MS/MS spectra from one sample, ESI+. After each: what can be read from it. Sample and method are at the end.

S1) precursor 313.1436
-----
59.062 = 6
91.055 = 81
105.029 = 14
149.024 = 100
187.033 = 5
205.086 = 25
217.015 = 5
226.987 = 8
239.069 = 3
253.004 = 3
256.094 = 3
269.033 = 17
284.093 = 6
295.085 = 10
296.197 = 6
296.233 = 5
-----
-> Candidate ion formulas, none certain: C19H21O4+ (score 0.56, explains 40%). The first would be C19H20O4 as [M+H]+. Under C19H21O4+: peaks explained: 205.086 C12H13O3+, 149.024 C8H5O3+, 91.055 C7H7+. Elutes at 12.4 min.

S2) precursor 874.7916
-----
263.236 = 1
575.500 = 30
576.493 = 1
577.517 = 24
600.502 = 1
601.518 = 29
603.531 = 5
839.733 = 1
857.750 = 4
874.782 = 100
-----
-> The ion is C55H104NO6+. Likely class: Glycerolipids. Estimated probability 1.00. Elutes at 14.4 min.
Peak formulas, by exact mass: 874.782 = C55H104NO6+ (precursor); 601.518 = C39H69O4+; 577.517 = C37H69O4+

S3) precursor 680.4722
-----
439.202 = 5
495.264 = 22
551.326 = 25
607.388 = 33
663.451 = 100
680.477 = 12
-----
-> Precursor loses NH3 to 663.451. Candidate ion formulas, none certain: C35H70NO9S+ (score 0.17, explains 95%). Elutes at 15.7 min.

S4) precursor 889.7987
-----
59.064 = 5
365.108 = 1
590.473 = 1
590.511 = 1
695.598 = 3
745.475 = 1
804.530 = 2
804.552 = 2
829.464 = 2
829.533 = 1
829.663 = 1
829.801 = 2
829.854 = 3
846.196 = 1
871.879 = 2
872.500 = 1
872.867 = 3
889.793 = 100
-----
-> Best ion formula, uncertain: C55H105N2O6+. This ion alone may not settle the call. Elutes at 16.8 min.

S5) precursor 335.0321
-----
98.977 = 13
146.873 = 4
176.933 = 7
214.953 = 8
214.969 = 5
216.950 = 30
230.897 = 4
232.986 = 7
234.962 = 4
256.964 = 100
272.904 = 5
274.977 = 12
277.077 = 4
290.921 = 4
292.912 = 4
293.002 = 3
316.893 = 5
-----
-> Likely inorganic or metal-containing ion. Estimated probability 0.80. Elutes at 18.2 min.

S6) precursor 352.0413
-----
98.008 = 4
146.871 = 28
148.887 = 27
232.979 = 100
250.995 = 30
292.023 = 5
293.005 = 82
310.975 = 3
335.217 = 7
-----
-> Candidate ion formulas, none certain: C14H14N3O4S2+ (score 0.49, explains 60%); C11H15NO10P+ (score 0.14, explains 60%). Elutes at 18.3 min.

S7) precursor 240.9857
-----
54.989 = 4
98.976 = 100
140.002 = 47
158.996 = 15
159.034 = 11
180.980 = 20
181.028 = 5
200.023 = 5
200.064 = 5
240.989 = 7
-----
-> Likely metal adduct ion. Estimated probability 0.51. Elutes at 18.4 min.

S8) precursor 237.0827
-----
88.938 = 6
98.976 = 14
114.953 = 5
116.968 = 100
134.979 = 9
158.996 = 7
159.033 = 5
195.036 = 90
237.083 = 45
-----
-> Reads as calcium adduct ion (CaC8H21O3S+). Estimated probability 0.93. Elutes at 19.1 min.

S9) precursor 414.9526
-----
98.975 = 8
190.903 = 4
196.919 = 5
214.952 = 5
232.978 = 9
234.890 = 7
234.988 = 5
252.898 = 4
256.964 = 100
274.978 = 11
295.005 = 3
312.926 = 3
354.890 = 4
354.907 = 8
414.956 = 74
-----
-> Likely inorganic or metal-containing ion. Estimated probability 0.80. Elutes at 19.1 min.

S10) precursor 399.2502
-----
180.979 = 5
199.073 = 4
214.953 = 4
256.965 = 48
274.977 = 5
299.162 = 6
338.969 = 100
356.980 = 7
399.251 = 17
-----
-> Best ion formula, uncertain: C18H40O7P+. Some main peaks are unassigned, so the spectrum may be mixed. Elutes at 19.2 min.

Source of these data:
Species: Homo sapiens
Material: blood plasma
Time: baseline before first ECT
Method: QTOF positive mode
Treatment: electroconvulsive therapy
Clinical group: treatment-resistant depression
Data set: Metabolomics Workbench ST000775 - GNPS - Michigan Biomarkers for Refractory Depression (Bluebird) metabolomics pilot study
